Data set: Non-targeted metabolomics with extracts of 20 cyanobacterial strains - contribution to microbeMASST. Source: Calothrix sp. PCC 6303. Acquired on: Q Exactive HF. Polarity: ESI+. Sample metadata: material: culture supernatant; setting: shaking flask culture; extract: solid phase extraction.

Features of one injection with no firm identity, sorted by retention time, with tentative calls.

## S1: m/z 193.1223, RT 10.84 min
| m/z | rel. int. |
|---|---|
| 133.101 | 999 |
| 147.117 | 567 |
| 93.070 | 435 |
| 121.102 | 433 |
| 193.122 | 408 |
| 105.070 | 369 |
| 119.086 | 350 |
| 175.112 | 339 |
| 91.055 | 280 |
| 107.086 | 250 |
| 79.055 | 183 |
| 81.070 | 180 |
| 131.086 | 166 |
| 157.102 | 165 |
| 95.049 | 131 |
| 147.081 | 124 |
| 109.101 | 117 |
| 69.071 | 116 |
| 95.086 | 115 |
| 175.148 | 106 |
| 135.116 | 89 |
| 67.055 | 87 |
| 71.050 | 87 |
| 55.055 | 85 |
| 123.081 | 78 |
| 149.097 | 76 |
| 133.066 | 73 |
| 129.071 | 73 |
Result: Mass differences fit H2O to 175.112, 2 H2O to 157.102, CH2O2 to 147.117, C2H4O2 to 133.101. [M+H-H2O]+ of C12H18O3, probably Jasmonic acid, CCC=CCC1C(=O)CCC1CC(=O)O.
Ranked candidates for C12H18O3 [M+H-H2O]+: Jasmonic acid, CCC=CCC1C(=O)CCC1CC(=O)O: 73%; not listed: 27%

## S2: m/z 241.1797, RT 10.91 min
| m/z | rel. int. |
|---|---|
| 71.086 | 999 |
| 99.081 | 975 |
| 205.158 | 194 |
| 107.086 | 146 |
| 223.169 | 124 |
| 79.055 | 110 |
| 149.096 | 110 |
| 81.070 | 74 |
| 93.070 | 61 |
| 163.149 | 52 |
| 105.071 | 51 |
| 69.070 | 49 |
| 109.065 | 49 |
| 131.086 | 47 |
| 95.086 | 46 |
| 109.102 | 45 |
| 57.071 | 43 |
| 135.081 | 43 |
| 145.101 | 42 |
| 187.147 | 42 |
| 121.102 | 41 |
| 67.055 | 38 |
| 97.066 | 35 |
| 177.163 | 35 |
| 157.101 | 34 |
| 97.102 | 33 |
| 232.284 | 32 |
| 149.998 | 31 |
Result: Mass differences fit H2O to 223.169, 2 H2O to 205.158. A weak lead: FA 14:2;O, C14H24O3, [M+H]+.

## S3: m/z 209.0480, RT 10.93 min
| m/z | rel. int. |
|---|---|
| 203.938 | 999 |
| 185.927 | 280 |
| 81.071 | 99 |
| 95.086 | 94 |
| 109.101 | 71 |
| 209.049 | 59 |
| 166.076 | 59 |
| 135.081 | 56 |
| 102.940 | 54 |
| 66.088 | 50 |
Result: Likely inorganic or metal-containing ion.

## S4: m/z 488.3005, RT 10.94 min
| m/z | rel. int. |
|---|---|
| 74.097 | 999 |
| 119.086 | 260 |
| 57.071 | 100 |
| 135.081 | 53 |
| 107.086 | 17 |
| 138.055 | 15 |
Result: Formula candidates: C28H42NO6+, score 0.83. If C28H42NO6+: assigned ions: 135.081 C9H11O+, 119.086 C9H11+, 74.097 C4H12N+, 57.071 C4H9+. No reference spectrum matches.

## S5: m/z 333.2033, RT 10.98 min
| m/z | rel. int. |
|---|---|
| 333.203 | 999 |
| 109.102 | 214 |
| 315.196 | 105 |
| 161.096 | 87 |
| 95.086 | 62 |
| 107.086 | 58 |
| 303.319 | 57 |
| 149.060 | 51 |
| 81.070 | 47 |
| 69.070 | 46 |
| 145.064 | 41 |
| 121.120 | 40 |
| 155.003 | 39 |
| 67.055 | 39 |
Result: Ion formula probably C18H30NaO4+. Another ion of the same compound would help confirm this.

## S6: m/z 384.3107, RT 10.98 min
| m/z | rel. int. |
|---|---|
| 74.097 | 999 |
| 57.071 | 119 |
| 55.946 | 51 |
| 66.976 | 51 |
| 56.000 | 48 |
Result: Peaks explained: 74.097 C4H12N+, 57.071 C4H9+. Ion formula probably C22H42NO4+.

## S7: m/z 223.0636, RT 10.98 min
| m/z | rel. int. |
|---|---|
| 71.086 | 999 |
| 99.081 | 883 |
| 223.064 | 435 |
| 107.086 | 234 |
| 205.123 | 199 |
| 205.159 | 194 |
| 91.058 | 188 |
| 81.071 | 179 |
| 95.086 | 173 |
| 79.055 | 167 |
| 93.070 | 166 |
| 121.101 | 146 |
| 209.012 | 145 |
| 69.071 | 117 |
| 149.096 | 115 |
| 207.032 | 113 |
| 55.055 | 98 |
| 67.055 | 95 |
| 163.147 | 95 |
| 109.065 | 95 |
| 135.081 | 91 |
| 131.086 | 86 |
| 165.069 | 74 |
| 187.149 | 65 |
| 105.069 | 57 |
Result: Fragments with one fitting formula: 107.086 C8H11+, 99.081 C6H11O+, 95.086 C7H11+, 93.070 C7H9+, 79.055 C6H7+. No formula scored well. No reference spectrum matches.

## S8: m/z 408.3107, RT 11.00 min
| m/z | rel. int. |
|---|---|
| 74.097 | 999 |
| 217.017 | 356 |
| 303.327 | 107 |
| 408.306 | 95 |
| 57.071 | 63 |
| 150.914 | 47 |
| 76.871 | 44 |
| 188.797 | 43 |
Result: Ion formula probably C24H42NO4+.

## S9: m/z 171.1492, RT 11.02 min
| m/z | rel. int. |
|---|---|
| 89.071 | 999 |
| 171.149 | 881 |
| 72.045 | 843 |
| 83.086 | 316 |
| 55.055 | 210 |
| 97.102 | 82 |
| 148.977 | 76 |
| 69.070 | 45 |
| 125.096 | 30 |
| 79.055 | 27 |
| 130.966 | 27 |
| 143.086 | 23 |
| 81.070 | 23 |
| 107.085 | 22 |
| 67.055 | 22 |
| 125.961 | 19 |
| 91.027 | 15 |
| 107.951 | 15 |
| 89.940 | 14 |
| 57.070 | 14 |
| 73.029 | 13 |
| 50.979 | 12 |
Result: Fragment formulas: 89.071 C3H9N2O+, 83.086 C6H11+, 72.045 C3H6NO+. C9H19N2O+; most likely C9H18N2O as [M+H]+. No structure assigned.
Ranked candidates for C9H18N2O [M+H]+: 3-Cyclohexyl-1,1-dimethylurea, CN(C)C(=O)NC1CCCCC1: 28%; not listed: 72%

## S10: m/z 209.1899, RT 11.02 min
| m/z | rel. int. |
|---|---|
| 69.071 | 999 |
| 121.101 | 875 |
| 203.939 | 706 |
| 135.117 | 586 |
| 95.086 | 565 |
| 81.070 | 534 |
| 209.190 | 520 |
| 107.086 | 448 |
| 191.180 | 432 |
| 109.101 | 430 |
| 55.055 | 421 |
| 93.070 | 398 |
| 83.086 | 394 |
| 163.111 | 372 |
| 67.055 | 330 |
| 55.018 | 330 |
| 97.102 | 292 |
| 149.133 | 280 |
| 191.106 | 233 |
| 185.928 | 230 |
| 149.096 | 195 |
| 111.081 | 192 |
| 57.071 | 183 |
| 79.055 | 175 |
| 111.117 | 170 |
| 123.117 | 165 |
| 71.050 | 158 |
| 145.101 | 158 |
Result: Mass differences fit H2O to 191.180. C14H25O+; most likely C14H26O2 as [M+H-H2O]+. No structure assigned.

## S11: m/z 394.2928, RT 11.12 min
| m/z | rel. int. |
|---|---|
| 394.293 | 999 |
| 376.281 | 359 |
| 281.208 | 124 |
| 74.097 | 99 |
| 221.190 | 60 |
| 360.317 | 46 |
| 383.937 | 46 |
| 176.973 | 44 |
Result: Ion formula C21H41NNaO4+; adduct and structure open. Another ion of the same compound would help confirm this.

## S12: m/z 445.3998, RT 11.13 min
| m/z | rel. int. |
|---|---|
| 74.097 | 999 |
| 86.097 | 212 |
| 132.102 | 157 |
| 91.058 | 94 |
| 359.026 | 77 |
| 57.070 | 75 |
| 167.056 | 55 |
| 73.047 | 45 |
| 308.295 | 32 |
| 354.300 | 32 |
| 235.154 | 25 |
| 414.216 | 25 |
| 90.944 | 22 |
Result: Fragments with one fitting formula: 132.102 C6H14NO2+, 86.097 C5H12N+, 74.097 C4H12N+. Possible markers: 86.097 (leucine or isoleucine immonium). Formula candidates: C25H53N2O4+, score 0.55. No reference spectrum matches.

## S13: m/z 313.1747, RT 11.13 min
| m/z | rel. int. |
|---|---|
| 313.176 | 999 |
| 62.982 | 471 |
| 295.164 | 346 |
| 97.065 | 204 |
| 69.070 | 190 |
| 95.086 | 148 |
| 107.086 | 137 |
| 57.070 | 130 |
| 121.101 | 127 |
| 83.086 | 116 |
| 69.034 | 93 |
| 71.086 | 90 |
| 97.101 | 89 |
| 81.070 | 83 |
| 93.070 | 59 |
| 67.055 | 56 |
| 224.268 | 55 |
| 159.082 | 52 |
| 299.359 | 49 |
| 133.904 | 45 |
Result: Fragments with one fitting formula: 121.101 C9H13+, 107.086 C8H11+, 97.065 C6H9O+, 95.086 C7H11+, 69.070 C5H9+. No formula scored well. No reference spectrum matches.

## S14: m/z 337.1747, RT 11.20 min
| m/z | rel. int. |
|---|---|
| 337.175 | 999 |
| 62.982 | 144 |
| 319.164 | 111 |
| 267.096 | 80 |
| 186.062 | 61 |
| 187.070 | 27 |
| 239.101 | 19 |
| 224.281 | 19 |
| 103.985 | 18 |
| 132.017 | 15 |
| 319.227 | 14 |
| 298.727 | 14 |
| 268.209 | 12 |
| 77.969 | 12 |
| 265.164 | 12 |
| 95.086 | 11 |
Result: Mass differences fit H2O to 319.164. Fragments with one fitting formula: 95.086 C7H11+. No formula scored well. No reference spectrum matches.

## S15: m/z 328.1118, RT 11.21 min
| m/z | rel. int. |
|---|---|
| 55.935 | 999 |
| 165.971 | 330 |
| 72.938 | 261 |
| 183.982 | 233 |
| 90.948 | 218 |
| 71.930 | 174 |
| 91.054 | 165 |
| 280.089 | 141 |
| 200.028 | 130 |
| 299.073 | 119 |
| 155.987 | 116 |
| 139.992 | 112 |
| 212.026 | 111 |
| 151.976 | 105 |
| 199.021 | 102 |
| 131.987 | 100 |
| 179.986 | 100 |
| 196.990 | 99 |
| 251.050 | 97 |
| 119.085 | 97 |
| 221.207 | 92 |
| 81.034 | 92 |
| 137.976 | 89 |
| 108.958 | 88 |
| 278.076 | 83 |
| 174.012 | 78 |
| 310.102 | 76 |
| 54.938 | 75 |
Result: Fragments with one fitting formula: 119.085 C9H11+, 91.054 C7H7+, 81.034 C5H5O+. Possible markers: 91.054 (benzyl or tropylium). No formula scored well. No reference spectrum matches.

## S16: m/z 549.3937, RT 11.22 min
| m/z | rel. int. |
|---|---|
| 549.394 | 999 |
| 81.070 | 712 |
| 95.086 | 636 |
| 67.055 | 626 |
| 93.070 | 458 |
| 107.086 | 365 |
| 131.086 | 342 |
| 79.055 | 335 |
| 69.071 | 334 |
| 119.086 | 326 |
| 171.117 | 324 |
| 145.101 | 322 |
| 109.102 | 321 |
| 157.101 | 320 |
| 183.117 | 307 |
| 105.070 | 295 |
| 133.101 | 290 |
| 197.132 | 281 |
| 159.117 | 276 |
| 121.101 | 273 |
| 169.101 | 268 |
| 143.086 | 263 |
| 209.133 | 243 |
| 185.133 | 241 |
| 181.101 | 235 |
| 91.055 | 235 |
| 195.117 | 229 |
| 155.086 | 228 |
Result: Fragments with one fitting formula: 131.086 C10H11+, 107.086 C8H11+, 95.086 C7H11+, 93.070 C7H9+, 81.070 C6H9+. No formula scored well. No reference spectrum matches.

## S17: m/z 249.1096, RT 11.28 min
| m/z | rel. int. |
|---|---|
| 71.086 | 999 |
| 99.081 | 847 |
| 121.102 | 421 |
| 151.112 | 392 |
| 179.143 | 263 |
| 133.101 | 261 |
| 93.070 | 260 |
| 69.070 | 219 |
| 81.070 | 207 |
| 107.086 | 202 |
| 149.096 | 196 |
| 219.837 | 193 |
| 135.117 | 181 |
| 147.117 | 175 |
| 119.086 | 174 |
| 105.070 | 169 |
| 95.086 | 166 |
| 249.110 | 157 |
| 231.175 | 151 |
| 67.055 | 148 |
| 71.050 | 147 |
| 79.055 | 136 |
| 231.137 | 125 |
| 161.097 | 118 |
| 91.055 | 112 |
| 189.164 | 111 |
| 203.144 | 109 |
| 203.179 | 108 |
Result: C12H18NaO4+; most likely C12H18O4 as [M+Na]+. No structure assigned. A better scan would help confirm this.

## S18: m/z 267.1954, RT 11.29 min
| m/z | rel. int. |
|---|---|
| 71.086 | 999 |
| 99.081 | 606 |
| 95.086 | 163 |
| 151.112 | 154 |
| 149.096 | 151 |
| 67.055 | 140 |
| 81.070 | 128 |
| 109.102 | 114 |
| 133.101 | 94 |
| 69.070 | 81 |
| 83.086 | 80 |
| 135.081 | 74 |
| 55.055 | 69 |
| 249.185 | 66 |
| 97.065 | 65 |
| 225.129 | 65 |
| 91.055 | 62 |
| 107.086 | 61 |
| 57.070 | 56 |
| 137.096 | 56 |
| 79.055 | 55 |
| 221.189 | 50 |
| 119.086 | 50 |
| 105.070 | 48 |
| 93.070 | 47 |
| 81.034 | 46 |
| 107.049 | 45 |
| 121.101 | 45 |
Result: A weak lead: FA 16:3;O, C16H26O3, [M+H]+.

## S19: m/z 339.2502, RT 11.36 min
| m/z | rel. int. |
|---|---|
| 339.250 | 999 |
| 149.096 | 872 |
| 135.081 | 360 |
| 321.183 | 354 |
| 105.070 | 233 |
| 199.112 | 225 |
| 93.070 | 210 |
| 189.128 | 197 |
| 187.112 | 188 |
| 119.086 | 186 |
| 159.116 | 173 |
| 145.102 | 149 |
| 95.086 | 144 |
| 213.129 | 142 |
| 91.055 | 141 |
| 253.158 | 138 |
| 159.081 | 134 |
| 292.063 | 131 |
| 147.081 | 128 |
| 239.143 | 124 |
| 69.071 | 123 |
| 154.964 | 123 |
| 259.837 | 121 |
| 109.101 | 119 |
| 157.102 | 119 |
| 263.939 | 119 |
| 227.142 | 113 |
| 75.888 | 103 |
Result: Ion formula probably C18H36NaO4+. Another ion of the same compound would help confirm this.
